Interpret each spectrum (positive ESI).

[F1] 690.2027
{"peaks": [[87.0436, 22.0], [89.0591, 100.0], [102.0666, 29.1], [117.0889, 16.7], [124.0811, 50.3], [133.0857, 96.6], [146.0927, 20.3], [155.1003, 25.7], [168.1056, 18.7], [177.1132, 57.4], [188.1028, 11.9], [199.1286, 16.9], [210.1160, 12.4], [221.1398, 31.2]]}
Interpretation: Small ions: 133.0857 C6H13O3+, 89.0591 C4H9O2+, 87.0436 C4H7O2+. It comes off at 4.3 min.

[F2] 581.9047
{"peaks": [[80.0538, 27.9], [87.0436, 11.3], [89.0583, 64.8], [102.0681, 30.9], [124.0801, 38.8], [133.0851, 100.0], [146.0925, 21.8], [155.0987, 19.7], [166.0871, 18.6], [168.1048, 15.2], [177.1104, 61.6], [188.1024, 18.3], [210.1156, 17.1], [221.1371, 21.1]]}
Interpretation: Small ions: 87.0436 C4H7O2+. It comes off at 4.4 min.

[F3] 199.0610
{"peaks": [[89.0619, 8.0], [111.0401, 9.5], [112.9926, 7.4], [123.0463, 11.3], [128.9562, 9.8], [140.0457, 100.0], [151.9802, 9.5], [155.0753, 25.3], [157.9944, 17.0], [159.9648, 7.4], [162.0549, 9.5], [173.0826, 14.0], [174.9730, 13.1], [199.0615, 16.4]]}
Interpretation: Ion C9H11O5+, likely [M+H]+ of C9H10O5; structure open. Likely class: Benzene and substituted derivatives. Estimated probability 0.70. It comes off at 2.0 min.
Assigned peaks: 199.0615 = C9H11O5+ precursor | 140.0457 = C7H8O3+•
Candidates for C9H10O5 [M+H]+, with the chance of each: Syringic acid, COc1cc(C(=O)O)cc(OC)c1O (0.33) | 3-Hydroxy-4,5-dimethoxybenzoic acid, COc1cc(C(=O)O)cc(O)c1OC (0.11) | other (0.56)

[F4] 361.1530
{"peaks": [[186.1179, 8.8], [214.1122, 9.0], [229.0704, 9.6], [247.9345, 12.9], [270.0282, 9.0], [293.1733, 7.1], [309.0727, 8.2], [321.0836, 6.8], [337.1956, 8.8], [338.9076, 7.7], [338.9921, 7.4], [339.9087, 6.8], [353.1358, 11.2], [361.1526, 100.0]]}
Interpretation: Ion formula C20H22N2NaO3+; adduct and structure open. This ion alone may not settle the call. It comes off at 3.8 min.

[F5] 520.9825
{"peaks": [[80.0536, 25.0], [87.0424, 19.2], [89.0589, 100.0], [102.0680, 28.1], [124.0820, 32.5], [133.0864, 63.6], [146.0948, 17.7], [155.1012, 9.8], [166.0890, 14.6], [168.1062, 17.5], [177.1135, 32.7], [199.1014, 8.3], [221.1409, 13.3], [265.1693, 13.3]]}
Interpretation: Small ions: 133.0864 C6H13O3+, 89.0589 C4H9O2+. It comes off at 4.2 min.

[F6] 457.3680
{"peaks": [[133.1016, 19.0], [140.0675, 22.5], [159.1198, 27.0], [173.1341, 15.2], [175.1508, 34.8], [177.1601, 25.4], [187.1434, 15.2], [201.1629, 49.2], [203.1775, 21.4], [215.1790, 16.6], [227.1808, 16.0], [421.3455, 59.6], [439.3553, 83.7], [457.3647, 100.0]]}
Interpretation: Ion formula C30H49O3+; adduct and structure open. It comes off at 6.6 min.

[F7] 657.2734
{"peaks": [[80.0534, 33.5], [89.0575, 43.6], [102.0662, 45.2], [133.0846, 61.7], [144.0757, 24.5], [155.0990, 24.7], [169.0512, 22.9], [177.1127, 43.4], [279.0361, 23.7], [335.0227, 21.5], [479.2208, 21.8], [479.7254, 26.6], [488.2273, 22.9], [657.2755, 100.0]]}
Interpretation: Small ions: 144.0757 C5H10N3O2+. It comes off at 4.4 min.

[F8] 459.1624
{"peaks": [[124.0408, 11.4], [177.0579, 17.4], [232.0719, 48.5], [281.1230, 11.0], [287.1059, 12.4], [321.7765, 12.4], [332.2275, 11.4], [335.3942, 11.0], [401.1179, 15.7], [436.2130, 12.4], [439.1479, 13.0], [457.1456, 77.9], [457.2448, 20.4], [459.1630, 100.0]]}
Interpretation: Tentative composition C22H28NaO9+. It comes off at 3.1 min.

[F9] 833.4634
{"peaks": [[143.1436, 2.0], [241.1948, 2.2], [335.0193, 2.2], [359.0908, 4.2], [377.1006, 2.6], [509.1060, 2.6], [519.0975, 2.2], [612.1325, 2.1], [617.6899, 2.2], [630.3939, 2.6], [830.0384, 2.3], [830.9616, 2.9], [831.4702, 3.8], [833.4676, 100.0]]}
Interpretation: Tentative composition C43H70NaO14+. This scan alone may not settle the call. It comes off at 4.7 min.

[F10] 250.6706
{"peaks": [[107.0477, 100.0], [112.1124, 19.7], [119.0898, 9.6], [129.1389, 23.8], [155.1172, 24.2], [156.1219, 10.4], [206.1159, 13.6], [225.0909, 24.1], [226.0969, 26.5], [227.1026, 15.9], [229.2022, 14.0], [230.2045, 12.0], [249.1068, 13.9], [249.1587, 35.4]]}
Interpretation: Unknown. It comes off at 2.3 min.

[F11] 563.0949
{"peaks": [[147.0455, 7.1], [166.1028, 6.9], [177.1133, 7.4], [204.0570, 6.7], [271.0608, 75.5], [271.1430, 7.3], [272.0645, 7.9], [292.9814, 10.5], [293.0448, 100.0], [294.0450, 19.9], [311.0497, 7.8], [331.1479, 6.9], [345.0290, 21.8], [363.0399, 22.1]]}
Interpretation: Tentative composition C30H20NaO10+. Estimated probability 0.72. It comes off at 3.8 min.
Assigned peaks: 293.0448 = C17H9O5+ | 271.0608 = C15H11O5+

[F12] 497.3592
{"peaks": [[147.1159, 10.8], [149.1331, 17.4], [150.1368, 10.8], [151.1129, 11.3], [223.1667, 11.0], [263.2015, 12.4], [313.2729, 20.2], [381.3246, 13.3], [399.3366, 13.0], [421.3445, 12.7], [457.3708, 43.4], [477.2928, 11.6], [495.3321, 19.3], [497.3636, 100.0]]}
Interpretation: Small ions: 147.1159 C11H15+. It comes off at 5.7 min.

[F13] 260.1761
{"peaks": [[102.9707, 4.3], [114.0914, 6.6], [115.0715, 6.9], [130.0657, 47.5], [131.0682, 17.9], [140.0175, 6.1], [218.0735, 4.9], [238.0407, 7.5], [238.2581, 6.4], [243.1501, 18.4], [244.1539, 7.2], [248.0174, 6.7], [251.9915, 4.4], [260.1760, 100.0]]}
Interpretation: Tentative composition C15H22N3O+. This scan alone may not settle the call. It comes off at 2.2 min.

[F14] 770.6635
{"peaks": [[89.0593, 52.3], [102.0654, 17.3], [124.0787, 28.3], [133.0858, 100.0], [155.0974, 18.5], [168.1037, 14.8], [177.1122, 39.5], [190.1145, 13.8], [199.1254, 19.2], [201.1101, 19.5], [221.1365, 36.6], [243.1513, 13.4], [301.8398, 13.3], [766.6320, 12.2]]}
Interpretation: Small ions: 133.0858 C6H13O3+, 102.0654 C3H8N3O+, 89.0593 C4H9O2+. It comes off at 4.3 min.

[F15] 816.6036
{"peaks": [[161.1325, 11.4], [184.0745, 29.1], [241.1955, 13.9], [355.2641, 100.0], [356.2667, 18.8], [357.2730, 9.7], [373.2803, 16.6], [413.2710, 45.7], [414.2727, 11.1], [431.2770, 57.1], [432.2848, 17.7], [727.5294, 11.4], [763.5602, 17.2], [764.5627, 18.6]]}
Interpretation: Tentative composition C48H82NO9+. This scan alone may not settle the call. Estimated probability 0.69. It comes off at 6.5 min.
Assigned peaks: 764.5627 = C44H78NO9+ | 763.5602 = C44H77NO9+• | 727.5294 = C48H71O5+ | 432.2848 = C26H40O5+• | 431.2770 = C26H39O5+ | 413.2710 = C29H35NO+• | 355.2641 = C24H35O2+ | 241.1955 = C18H25+ | 184.0745 = C12H10NO+ | 161.1325 = C12H17+

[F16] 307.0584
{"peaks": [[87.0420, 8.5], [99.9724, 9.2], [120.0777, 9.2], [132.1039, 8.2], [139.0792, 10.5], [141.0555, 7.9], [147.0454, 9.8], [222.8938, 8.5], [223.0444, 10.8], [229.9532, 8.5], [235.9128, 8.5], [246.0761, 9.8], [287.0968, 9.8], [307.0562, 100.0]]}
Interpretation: Ion formula C16H12NaO5+; adduct and structure open. This ion alone may not settle the call. It comes off at 3.4 min.

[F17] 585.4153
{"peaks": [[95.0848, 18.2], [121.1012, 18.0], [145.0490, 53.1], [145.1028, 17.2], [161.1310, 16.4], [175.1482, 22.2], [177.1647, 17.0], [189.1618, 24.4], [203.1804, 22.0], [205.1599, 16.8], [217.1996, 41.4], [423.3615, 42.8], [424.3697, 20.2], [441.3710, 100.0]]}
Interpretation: Tentative composition C36H57O6+. Estimated probability 0.86. It comes off at 6.9 min.
Assigned peaks: 441.3710 = C30H49O2+ | 424.3697 = C30H48O+• | 423.3615 = C30H47O+ | 175.1482 = C13H19+ | 145.0490 = C6H9O4+ | 121.1012 = C9H13+ | 95.0848 = C7H11+

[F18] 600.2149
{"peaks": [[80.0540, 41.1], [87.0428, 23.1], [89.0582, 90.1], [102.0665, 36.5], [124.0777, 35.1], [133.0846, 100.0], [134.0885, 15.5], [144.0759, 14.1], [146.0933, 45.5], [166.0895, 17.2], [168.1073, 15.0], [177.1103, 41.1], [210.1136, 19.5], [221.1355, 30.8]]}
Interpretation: Small ions: 144.0759 C5H10N3O2+. It comes off at 4.4 min.

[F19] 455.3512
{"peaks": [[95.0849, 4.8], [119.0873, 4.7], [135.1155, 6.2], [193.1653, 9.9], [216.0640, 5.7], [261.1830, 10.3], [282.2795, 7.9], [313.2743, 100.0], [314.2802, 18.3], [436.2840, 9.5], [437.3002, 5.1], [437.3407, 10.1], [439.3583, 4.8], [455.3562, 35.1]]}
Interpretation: Tentative composition C30H47O3+. Estimated probability 0.70. It comes off at 6.1 min.
Assigned peaks: 455.3562 = C30H47O3+ precursor | 437.3407 = C30H45O2+ | 313.2743 = C19H37O3+ | 95.0849 = C7H11+
Candidates for C30H46O3 [M+H]+, with the chance of each: Ganoderic Acid Y, CC(=CCCC(C)C1CCC2(C)C3=CCC4C(C)(CCC(O)C4(C)C)C3=CCC12C)C(=O)O (0.09) | Mangiferonic acid, CC(=CCCC(C)C1CCC2(C)C3CCC4C(C)(C)C(=O)CCC45CC35CCC12C)C(=O)O (0.07) | Ganoderone a, CC(=CCCC(C)C1CCC2(C)C3=C(CCC12C)C1(C)CCC(=O)C(C)(C)C1CC3=O)CO (0.04) | other (0.80)

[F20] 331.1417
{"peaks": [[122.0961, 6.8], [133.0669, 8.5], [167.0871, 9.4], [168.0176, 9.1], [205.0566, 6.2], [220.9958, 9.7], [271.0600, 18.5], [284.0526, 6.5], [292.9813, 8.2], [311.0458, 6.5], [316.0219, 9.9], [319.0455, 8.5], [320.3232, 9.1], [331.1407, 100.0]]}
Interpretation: Tentative composition C19H20N2NaO2+. This ion alone may not settle the call. It comes off at 3.8 min.

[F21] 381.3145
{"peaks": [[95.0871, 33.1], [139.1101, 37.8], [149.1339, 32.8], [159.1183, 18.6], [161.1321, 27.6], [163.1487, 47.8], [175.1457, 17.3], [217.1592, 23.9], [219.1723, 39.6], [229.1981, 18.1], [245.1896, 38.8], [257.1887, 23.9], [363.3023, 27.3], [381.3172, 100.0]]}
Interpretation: Neutral losses: H2O to 363.3023. Small ions: 161.1321 C12H17+. It comes off at 6.6 min.

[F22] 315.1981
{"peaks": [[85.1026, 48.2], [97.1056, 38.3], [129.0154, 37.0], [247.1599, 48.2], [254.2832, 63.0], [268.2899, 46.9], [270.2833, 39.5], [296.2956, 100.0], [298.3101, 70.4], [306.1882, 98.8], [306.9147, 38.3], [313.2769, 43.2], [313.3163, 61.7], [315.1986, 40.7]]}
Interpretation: Unassigned. It comes off at 6.1 min.

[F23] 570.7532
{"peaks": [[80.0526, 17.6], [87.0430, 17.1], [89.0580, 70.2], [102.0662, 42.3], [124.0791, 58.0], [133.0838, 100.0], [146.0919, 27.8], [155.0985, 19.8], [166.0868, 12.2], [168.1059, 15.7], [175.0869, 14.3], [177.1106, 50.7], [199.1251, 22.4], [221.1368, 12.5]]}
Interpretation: Small ions: 166.0868 C9H12NO2+, 146.0919 C5H12N3O2+. It comes off at 4.3 min.

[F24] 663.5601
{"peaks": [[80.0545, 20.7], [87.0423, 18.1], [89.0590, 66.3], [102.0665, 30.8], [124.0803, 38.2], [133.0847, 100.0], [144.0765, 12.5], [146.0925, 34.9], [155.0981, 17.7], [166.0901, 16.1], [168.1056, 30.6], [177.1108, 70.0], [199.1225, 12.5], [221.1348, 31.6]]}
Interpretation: Small ions: 144.0765 C5H10N3O2+, 89.0590 C4H9O2+. It comes off at 4.4 min.

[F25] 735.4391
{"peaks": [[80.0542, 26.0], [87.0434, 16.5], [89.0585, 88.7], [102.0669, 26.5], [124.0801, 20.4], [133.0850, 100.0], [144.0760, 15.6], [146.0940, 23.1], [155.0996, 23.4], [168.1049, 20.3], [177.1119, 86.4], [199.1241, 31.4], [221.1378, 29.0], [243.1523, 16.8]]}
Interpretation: Small ions: 144.0760 C5H10N3O2+, 87.0434 C4H7O2+. It comes off at 4.3 min.

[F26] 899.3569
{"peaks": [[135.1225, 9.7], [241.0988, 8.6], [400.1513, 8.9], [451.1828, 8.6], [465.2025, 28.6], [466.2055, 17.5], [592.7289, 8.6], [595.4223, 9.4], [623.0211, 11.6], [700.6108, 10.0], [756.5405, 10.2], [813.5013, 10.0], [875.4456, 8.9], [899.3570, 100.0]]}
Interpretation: Tentative composition C42H59O21+. This ion alone may not settle the call. It comes off at 4.0 min.

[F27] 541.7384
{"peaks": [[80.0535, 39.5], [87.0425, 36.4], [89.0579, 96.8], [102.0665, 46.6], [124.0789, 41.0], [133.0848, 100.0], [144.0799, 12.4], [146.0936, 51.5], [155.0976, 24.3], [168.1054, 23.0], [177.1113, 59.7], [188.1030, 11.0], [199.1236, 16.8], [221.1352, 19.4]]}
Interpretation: Small ions: 144.0799 C10H10N+. It comes off at 4.3 min.

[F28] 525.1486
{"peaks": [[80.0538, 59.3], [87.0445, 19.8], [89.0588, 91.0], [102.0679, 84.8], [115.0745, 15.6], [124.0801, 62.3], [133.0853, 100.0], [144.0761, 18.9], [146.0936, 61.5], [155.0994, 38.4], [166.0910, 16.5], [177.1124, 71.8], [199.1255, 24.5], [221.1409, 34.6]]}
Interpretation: Small ions: 144.0761 C5H10N3O2+, 89.0588 C4H9O2+, 87.0445 C4H7O2+. It comes off at 4.2 min.

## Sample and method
Source: Homo sapiens
Mass spectrometer: impact
Material: feces
Method: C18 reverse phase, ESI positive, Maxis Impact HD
Time: day 0
Clinical group: healthy
Extract: ethanol-water (9:1)
Project: Malawi Legume Study
